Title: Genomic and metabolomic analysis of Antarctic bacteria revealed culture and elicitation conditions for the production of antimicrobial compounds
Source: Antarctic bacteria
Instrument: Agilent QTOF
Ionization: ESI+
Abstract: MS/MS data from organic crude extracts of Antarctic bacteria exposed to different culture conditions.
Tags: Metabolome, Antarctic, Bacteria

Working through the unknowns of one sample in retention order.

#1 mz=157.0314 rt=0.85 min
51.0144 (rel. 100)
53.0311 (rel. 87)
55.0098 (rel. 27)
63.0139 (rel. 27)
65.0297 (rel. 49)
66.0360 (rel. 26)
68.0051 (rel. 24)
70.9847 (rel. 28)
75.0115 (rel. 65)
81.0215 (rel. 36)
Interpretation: Ion formula C7H9O2S+; adduct and structure open. This scan alone may not settle the call. Much of the strong signal is not assigned to this ion.

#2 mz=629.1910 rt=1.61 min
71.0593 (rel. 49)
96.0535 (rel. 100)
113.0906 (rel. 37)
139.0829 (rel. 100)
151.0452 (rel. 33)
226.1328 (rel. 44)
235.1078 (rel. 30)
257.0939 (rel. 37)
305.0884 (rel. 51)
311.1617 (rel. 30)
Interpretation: Losses from the precursor: C12H20O10 to 305.0884. Small ions: 71.0593 C3H7N2+. No confident formula. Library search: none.

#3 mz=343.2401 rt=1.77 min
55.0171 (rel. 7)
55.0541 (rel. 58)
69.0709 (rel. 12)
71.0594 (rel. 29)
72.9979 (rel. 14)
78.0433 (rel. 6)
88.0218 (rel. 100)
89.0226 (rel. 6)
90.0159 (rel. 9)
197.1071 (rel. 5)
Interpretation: Small ions: 71.0594 C3H7N2+, 69.0709 C5H9+, 55.0541 C4H7+, 55.0171 C3H3O+. Ranked ion formulas (unconfirmed): C18H35N2O2S+ (score 0.14, explains 78%). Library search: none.

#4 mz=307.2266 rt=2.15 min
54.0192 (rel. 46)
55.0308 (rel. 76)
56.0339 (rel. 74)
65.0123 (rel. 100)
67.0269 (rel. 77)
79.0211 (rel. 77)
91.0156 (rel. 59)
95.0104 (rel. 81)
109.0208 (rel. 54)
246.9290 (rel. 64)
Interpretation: Best ion formula, uncertain: C19H31O3+. This scan alone may not settle the call. Much of the strong signal is not assigned to this ion.

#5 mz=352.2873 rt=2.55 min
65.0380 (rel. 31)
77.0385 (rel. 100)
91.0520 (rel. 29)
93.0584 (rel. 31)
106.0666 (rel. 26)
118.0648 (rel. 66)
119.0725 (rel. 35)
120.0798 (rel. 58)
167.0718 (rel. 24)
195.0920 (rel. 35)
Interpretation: Small ions: 77.0385 C6H5+. No confident formula. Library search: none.

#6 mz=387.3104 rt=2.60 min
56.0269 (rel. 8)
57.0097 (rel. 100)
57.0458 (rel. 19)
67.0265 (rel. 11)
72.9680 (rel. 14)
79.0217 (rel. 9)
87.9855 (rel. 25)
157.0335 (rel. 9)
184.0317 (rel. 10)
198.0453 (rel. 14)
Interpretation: Ion formula C22H43O5+; adduct and structure open. This scan alone may not settle the call. Much of the strong signal is not assigned to this ion.

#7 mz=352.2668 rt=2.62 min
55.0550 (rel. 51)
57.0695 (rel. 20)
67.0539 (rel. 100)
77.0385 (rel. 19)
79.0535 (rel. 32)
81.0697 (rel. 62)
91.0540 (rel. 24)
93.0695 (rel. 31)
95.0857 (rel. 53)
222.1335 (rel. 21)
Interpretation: Small ions: 95.0857 C7H11+, 77.0385 C6H5+, 57.0695 C4H9+, 55.0550 C4H7+. Ranked ion formulas (unconfirmed): C17H38NO6+ (score 0.31, explains 78%). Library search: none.
